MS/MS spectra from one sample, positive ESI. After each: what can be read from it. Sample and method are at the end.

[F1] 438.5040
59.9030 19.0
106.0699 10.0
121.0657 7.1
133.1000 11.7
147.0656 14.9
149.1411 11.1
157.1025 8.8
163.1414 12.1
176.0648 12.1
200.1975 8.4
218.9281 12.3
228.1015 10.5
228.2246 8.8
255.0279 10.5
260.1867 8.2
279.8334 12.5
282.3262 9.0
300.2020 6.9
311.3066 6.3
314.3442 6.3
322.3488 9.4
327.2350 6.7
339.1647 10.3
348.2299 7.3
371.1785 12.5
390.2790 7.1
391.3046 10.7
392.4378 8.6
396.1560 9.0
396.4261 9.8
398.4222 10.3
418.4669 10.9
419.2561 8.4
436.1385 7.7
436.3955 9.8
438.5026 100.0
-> Tentative composition C30H64N+. A better scan would help confirm this. Some main peaks are unassigned, so the spectrum may be mixed. Retention 10.3 min.

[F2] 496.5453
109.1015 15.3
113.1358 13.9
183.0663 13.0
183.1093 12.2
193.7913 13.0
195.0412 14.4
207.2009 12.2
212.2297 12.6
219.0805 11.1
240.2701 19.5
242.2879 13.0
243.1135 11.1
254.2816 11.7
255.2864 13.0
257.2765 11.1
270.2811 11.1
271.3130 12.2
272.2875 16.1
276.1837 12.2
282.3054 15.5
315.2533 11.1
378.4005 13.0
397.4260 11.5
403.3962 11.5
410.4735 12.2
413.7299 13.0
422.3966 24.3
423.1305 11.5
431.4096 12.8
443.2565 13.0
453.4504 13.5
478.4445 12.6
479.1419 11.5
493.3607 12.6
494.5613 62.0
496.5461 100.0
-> Tentative composition C33H70NO+. A better scan would help confirm this. Some main peaks are unassigned, so the spectrum may be mixed. Retention 10.4 min.

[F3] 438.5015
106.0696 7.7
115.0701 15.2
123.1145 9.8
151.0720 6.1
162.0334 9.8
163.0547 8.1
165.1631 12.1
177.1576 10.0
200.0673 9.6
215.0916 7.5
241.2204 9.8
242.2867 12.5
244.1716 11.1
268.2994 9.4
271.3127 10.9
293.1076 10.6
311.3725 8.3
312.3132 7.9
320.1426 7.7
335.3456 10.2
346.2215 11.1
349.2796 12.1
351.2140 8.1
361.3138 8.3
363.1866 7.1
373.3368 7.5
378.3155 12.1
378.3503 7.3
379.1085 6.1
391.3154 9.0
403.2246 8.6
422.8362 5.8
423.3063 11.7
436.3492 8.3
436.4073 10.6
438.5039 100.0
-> Tentative composition C30H64N+. A better scan would help confirm this. Some main peaks are unassigned, so the spectrum may be mixed. Retention 10.4 min.

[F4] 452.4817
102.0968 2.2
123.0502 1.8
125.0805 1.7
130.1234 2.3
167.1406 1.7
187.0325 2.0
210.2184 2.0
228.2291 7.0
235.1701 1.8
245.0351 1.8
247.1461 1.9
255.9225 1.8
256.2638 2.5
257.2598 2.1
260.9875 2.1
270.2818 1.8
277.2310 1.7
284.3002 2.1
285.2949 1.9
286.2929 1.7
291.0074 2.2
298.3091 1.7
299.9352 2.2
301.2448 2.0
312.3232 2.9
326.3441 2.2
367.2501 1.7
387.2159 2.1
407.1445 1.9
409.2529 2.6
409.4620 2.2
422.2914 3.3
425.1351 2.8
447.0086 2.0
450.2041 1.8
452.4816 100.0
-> Tentative composition C30H62NO+. A better scan would help confirm this. Retention 11.9 min.

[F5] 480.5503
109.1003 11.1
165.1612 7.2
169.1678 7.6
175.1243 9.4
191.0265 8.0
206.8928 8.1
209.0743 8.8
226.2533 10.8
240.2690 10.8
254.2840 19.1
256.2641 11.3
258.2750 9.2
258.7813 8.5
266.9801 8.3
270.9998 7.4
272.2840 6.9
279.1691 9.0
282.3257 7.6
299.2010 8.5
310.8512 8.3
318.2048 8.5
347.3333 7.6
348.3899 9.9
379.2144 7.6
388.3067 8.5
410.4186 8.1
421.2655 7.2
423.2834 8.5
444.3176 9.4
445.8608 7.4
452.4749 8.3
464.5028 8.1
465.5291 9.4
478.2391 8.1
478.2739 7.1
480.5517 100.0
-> Tentative composition C33H70N+. Retention 11.9 min.

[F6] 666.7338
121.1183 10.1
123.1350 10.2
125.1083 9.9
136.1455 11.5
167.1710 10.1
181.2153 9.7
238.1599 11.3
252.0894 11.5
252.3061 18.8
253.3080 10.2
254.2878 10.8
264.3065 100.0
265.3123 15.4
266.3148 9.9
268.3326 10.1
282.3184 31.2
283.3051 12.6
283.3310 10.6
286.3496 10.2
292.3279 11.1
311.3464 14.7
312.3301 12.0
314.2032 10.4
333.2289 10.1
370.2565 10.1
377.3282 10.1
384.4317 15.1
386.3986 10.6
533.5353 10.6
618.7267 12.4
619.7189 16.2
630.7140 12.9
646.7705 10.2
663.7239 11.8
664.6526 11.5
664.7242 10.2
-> Precursor loses 2 H2O to 630.7140, CH4S to 618.7267. Formula: undetermined. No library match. Retention 12.3 min.

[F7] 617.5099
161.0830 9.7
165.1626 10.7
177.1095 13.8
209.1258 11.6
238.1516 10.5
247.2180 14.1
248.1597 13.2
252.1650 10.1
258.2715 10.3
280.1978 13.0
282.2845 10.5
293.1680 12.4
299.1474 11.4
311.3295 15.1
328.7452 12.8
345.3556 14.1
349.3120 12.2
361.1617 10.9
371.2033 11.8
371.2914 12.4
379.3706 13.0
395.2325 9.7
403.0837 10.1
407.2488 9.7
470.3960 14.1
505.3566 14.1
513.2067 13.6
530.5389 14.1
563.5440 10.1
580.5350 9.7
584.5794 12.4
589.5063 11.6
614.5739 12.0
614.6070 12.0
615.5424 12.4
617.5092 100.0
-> Tentative composition C37H70NaO5+. Another ion of the same compound would help confirm this. Retention 12.5 min.

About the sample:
Study organism: Pseudomonas aeruginosa group
Acquired on: maXis
Sample metadata: health: cystic fibrosis; setting: pH 6; material: sputum culture in artificial CF medium
Study: WinCF pH Experiments
Keywords: cystic fibrosis
Accession: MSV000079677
